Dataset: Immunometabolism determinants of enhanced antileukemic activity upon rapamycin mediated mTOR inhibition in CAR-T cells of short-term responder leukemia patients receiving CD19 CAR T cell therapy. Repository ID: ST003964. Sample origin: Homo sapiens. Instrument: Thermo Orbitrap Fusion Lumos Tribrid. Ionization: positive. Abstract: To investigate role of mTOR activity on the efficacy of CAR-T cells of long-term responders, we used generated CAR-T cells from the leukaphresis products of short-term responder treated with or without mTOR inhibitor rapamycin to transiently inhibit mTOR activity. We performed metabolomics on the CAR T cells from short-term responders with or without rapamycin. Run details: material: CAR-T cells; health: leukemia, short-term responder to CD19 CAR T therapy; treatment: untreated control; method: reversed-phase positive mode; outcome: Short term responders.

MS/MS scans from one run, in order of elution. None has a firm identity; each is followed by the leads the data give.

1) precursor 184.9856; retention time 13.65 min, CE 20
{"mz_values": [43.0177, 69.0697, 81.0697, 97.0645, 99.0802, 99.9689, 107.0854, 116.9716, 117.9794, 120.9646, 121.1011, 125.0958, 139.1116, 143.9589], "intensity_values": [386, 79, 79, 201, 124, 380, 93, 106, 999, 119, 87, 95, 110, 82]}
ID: Reads as inorganic or metal-containing ion. This scan alone may not settle the call. Confidence 0.78.

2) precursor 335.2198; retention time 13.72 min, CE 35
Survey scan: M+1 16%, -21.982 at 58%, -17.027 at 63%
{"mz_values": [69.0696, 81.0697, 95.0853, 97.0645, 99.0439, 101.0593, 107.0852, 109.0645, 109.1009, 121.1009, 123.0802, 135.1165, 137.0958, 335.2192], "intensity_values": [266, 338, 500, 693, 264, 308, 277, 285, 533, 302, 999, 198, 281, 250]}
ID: Best ion formula, uncertain: C18H32NaO4+. This ion alone may not settle the call. Confidence 0.72.
Peak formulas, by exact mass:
- m/z 335.2192 C18H32NaO4+ precursor
- m/z 137.0958 C9H13O+
- m/z 135.1165 C10H15+
- m/z 123.0802 C8H11O+
- m/z 121.1009 C9H13+
- m/z 109.1009 C8H13+
- m/z 109.0645 C7H9O+
- m/z 107.0852 C8H11+
- m/z 101.0593 C5H9O2+
- m/z 99.0439 C5H7O2+
- m/z 97.0645 C6H9O+
- m/z 95.0853 C7H11+
- m/z 81.0697 C6H9+
- m/z 69.0696 C5H9+

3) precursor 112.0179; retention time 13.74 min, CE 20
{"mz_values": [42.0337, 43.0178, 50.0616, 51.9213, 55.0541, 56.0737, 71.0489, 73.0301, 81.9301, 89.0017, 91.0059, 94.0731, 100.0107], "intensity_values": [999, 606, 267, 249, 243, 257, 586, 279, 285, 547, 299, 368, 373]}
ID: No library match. No confident formula.

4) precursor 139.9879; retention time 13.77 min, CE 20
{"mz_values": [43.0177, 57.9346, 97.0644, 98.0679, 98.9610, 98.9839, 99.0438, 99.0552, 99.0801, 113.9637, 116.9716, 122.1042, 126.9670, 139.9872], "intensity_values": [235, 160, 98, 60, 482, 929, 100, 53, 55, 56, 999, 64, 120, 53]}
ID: Reads as inorganic or metal-containing ion. Confidence 0.80.

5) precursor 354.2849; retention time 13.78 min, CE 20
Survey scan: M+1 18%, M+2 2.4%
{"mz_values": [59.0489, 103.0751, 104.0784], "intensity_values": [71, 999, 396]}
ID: Likely formula C17H36O6 ([M+NH4]+, ion C17H40NO6+). This scan alone may not settle the call. Confidence 0.88.
Structure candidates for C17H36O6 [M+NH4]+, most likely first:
- CCCCOCCOCCOCOCCOCCOCCCC 38%
- none of these 62%
Peak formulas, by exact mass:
- m/z 103.0751 C5H11O2+
- m/z 59.0489 C3H7O+

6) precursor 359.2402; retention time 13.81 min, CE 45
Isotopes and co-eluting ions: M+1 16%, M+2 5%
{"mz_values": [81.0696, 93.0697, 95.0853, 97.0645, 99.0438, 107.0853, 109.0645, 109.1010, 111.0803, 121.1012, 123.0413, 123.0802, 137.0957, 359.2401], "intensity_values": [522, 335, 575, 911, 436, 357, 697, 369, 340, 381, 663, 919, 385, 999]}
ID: Likely formula C17H36O6 ([M+Na]+, ion C17H36NaO6+). Class: Organooxygen compounds. This ion alone may not settle the call. Confidence 0.88.
Peak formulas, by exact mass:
- m/z 359.2401 C17H36NaO6+ precursor
- m/z 137.0957 C9H13O+
- m/z 123.0802 C8H11O+
- m/z 121.1012 C9H13+
- m/z 111.0803 C7H11O+
- m/z 109.1010 C8H13+
- m/z 109.0645 C7H9O+
- m/z 107.0853 C8H11+
- m/z 99.0438 C5H7O2+
- m/z 97.0645 C6H9O+
- m/z 95.0853 C7H11+
- m/z 93.0697 C7H9+
- m/z 81.0696 C6H9+

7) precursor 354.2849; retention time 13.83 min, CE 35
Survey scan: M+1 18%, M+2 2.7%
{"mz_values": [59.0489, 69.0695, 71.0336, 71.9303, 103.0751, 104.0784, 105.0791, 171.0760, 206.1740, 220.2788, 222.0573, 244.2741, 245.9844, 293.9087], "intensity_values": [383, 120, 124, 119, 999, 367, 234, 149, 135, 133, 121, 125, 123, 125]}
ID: Composition C17H40NO6+; not identified further. This scan alone may not settle the call.

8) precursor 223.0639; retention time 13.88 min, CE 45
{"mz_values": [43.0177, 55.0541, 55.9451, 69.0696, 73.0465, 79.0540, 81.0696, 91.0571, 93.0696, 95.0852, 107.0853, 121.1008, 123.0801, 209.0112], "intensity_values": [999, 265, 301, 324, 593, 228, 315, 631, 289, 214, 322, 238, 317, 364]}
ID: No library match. No confident formula. By mass alone: 107.0853 C8H11+, 95.0852 C7H11+, 93.0696 C7H9+, 81.0696 C6H9+, 79.0540 C6H7+, 69.0696 C5H9+, 55.0541 C4H7+, 43.0177 C2H3O+.

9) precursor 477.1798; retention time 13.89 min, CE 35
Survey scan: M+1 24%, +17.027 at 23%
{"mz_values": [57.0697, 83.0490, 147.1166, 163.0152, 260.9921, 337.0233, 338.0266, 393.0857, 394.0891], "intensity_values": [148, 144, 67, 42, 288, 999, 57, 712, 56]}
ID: Likely formula C21H34O8P2 ([M+H]+, ion C21H35O8P2+). Confidence 0.75.
Structure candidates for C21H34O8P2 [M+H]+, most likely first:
- CCOP1(=O)OCC2(CO1)COP(=O)(Oc1ccc(C(C)(C)C)cc1C(C)(C)C)OC2 (in silico) 11%
- CCOP1(=O)OCC2(CO1)COP(=O)(Oc1c(C(C)(C)C)cccc1C(C)(C)C)OC2 (in silico) 4%
- none of these 85%
Peak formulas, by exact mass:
- m/z 393.0857 C15H23O8P2+
- m/z 337.0233 C11H15O8P2+
- m/z 260.9921 C5H11O8P2+
- m/z 163.0152 C5H8O4P+
- m/z 147.1166 C11H15+
- m/z 83.0490 C5H7O+
- m/z 57.0697 C4H9+

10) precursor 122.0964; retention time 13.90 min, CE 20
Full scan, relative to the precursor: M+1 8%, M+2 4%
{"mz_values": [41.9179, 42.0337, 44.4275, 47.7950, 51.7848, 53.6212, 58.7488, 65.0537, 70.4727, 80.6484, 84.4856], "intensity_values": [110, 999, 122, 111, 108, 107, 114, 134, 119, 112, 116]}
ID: Likely formula C8H11N ([M+H]+, ion C8H12N+). Much of the strong signal is not assigned to this ion.

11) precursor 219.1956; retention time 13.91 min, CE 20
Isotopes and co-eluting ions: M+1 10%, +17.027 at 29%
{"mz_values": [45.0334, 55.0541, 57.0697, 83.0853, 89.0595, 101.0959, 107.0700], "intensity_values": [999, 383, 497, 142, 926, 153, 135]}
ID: Tentatively 1-[2-(2-butoxyethoxy)ethoxy]butane, CCCCOCCOCCOCCCC (C12H26O3, [M+H]+). Confidence 0.64.
Structure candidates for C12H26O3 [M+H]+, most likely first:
- 1-[2-(2-butoxyethoxy)ethoxy]butane, CCCCOCCOCCOCCCC 64%
- none of these 36%
Peak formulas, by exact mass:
- m/z 107.0700 C4H11O3+
- m/z 101.0959 C6H13O+
- m/z 83.0853 C6H11+
- m/z 57.0697 C4H9+
- m/z 55.0541 C4H7+
- m/z 45.0334 C2H5O+

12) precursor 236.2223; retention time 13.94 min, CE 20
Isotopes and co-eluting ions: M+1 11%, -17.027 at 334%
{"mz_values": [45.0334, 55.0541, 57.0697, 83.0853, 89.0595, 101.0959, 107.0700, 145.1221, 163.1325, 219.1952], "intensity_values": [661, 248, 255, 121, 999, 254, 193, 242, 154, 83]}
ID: Likely 1-[2-(2-butoxyethoxy)ethoxy]butane, CCCCOCCOCCOCCCC (C12H26O3, [M+NH4]+). Class: Organooxygen compounds. Confidence 0.74.
Structure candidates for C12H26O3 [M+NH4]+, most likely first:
- 1-[2-(2-butoxyethoxy)ethoxy]butane, CCCCOCCOCCOCCCC 74%
- none of these 26%
Peak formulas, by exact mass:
- m/z 219.1952 C12H27O3+
- m/z 163.1325 C8H19O3+ (piece *OCCOCCOCCCC)
- m/z 107.0700 C4H11O3+
- m/z 101.0959 C6H13O+ (piece *CCOCCCC)
- m/z 83.0853 C6H11+
- m/z 57.0697 C4H9+ (piece *CCCC)
- m/z 55.0541 C4H7+
- m/z 45.0334 C2H5O+

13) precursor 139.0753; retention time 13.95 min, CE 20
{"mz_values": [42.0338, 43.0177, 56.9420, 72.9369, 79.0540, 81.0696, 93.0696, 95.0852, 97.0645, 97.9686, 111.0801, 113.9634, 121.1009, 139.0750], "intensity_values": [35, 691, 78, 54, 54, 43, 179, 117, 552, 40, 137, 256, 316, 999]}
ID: Likely formula C8H10O2 ([M+H]+, ion C8H11O2+). Confidence 0.85. The spectrum may be mixed.
Structure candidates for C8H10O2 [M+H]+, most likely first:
- 3-Acetyl-2,5-dimethylfuran, CC(=O)c1cc(C)oc1C 35%
- 2-Acetyl-3,5-dimethylfuran, CC(=O)c1oc(C)cc1C 4%
- 1-(4-methylfuran-2-yl)propan-2-one, CC(=O)Cc1cc(C)co1 3%
- none of these 58%
Peak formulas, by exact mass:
- m/z 139.0750 C8H11O2+ precursor
- m/z 111.0801 C7H11O+
- m/z 97.0645 C6H9O+
- m/z 95.0852 C7H11+
- m/z 93.0696 C7H9+
- m/z 81.0696 C6H9+
- m/z 79.0540 C6H7+
- m/z 43.0177 C2H3O+

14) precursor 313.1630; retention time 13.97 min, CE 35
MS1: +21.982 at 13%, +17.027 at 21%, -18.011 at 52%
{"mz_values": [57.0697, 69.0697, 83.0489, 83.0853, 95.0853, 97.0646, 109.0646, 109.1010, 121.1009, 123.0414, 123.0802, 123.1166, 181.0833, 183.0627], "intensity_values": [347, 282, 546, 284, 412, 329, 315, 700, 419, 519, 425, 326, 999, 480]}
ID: Likely formula C14H26O6 ([M+Na]+, ion C14H26NaO6+). Confidence 0.73.
Peak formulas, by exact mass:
- m/z 183.0627 C7H12NaO4+
- m/z 181.0833 C8H14NaO3+
- m/z 123.1166 C9H15+
- m/z 123.0802 C8H11O+
- m/z 123.0414 C5H8NaO2+
- m/z 121.1009 C9H13+
- m/z 109.1010 C8H13+
- m/z 109.0646 C7H9O+
- m/z 97.0646 C6H9O+
- m/z 95.0853 C7H11+
- m/z 83.0853 C6H11+
- m/z 83.0489 C5H7O+
- m/z 69.0697 C5H9+
- m/z 57.0697 C4H9+

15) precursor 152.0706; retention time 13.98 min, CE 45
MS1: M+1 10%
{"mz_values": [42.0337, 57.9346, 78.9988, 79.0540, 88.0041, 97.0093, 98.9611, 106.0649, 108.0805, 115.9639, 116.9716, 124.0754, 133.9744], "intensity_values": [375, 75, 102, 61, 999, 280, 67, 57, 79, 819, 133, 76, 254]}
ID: Best ion formula, uncertain: C8H10NO2+. Much of the strong signal is not assigned to this ion.

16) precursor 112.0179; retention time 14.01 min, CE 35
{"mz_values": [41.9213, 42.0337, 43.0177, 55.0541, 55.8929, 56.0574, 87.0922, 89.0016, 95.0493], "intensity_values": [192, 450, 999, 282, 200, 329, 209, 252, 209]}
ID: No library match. No confident formula.

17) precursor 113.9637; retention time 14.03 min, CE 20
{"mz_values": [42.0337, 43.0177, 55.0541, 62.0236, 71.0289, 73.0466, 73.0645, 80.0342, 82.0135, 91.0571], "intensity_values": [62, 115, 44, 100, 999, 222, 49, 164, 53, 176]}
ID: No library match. No confident formula.

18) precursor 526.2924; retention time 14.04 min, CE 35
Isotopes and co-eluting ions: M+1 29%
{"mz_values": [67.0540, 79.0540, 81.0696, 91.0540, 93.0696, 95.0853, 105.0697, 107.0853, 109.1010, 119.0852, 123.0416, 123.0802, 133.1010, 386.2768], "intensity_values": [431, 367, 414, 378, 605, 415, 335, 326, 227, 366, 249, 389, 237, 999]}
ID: Composition C27H45NO7P+; not identified further. Class: Glycerophospholipids. This scan alone may not settle the call. Confidence 0.98.
Peak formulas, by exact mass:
- m/z 133.1010 C10H13+
- m/z 123.0802 C8H11O+
- m/z 119.0852 C9H11+
- m/z 109.1010 C8H13+
- m/z 107.0853 C8H11+
- m/z 105.0697 C8H9+
- m/z 95.0853 C7H11+
- m/z 93.0696 C7H9+
- m/z 91.0540 C7H7+
- m/z 81.0696 C6H9+
- m/z 79.0540 C6H7+
- m/z 67.0540 C5H7+

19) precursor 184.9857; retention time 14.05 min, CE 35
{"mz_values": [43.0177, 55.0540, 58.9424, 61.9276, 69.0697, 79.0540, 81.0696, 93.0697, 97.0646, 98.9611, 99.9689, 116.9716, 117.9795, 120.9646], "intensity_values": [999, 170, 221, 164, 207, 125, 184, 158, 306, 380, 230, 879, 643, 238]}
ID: Reads as inorganic or metal-containing ion. Confidence 0.80.

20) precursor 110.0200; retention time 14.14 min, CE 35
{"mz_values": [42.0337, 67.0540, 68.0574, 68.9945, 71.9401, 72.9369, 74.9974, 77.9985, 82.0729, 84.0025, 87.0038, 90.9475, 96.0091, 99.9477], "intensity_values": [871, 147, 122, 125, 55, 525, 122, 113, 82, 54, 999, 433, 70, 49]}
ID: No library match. No confident formula. By mass alone: 42.0337 C2H4N+.

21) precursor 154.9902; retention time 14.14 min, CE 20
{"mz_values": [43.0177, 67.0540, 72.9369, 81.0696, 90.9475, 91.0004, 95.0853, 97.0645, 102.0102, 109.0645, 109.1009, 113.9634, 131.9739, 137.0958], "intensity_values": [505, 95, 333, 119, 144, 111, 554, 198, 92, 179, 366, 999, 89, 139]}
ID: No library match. No confident formula. By mass alone: 43.0177 C2H3O+. The spectrum may be mixed.

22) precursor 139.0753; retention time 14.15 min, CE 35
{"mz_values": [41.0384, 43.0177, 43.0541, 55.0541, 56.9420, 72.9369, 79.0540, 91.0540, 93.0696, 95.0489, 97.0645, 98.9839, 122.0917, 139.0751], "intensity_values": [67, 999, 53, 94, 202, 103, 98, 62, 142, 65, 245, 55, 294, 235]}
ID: Likely formula C8H10O2 ([M+H]+, ion C8H11O2+). Confidence 0.90. The spectrum may be mixed.
Structure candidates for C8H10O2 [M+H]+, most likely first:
- 3-Acetyl-2,5-dimethylfuran, CC(=O)c1cc(C)oc1C 36%
- 2-Acetyl-3,5-dimethylfuran, CC(=O)c1oc(C)cc1C 4%
- 1-(4-methylfuran-2-yl)propan-2-one, CC(=O)Cc1cc(C)co1 3%
- none of these 57%
Peak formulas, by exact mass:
- m/z 139.0751 C8H11O2+ precursor
- m/z 97.0645 C6H9O+
- m/z 95.0489 C6H7O+
- m/z 93.0696 C7H9+
- m/z 91.0540 C7H7+
- m/z 79.0540 C6H7+
- m/z 55.0541 C4H7+
- m/z 43.0541 C3H7+
- m/z 43.0177 C2H3O+
- m/z 41.0384 C3H5+

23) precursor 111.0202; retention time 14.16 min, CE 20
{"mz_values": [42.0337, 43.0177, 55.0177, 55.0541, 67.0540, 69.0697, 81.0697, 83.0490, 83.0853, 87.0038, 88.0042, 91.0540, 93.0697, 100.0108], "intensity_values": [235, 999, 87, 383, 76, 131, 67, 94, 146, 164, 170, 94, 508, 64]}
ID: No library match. No confident formula. By mass alone: 55.0177 C3H3O+, 43.0177 C2H3O+.

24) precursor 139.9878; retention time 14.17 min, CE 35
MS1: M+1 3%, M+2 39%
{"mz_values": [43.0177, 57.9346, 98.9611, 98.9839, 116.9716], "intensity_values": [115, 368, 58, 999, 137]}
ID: Reads as inorganic or metal-containing ion. This scan alone may not settle the call. Confidence 0.78.

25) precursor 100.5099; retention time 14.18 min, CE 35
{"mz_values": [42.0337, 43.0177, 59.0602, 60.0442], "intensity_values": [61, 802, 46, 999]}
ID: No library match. No confident formula.

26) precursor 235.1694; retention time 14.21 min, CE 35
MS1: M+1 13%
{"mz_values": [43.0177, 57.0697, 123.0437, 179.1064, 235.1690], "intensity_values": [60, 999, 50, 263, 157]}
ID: Tentatively 3,5-Ditert-butyl-4-hydroxybenzaldehyde, CC(C)(C)c1cc(C=O)cc(C(C)(C)C)c1O (C15H22O2, [M+H]+). Confidence 0.52.
Structure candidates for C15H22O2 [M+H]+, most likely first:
- 3,5-Ditert-butyl-4-hydroxybenzaldehyde, CC(C)(C)c1cc(C=O)cc(C(C)(C)C)c1O 52%
- 3,5-Di-tert-butylsalicylaldehyde, CC(C)(C)c1cc(C=O)c(O)c(C(C)(C)C)c1 12%
- none of these 36%
Peak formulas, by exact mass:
- m/z 235.1690 C15H23O2+ precursor
- m/z 179.1064 C11H15O2+
- m/z 123.0437 C7H7O2+
- m/z 57.0697 C4H9+
- m/z 43.0177 C2H3O+

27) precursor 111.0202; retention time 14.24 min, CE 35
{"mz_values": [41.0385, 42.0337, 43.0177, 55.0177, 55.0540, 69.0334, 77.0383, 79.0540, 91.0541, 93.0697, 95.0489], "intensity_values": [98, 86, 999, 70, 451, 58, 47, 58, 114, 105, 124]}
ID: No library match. No confident formula. By mass alone: 55.0177 C3H3O+, 43.0177 C2H3O+.

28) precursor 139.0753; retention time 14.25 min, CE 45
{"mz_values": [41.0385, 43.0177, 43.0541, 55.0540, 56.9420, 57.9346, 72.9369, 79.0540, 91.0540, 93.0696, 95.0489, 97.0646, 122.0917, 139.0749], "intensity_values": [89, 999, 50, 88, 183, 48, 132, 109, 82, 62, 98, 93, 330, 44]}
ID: Likely formula C8H10O2 ([M+H]+, ion C8H11O2+). Confidence 0.73. The spectrum may be mixed.
Structure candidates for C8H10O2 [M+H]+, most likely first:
- 2-Acetyl-3,5-dimethylfuran, CC(=O)c1oc(C)cc1C 7%
- 3-Acetyl-2,5-dimethylfuran, CC(=O)c1cc(C)oc1C 3%
- 1-(4,5-dimethylfuran-2-yl)ethanone, CC(=O)c1cc(C)c(C)o1 3%
- none of these 87%
Peak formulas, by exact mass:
- m/z 139.0749 C8H11O2+ precursor
- m/z 97.0646 C6H9O+
- m/z 95.0489 C6H7O+
- m/z 93.0696 C7H9+
- m/z 91.0540 C7H7+
- m/z 79.0540 C6H7+
- m/z 55.0540 C4H7+
- m/z 43.0541 C3H7+
- m/z 43.0177 C2H3O+
- m/z 41.0385 C3H5+

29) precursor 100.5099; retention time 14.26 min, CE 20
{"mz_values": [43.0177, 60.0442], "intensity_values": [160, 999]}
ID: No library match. No confident formula.
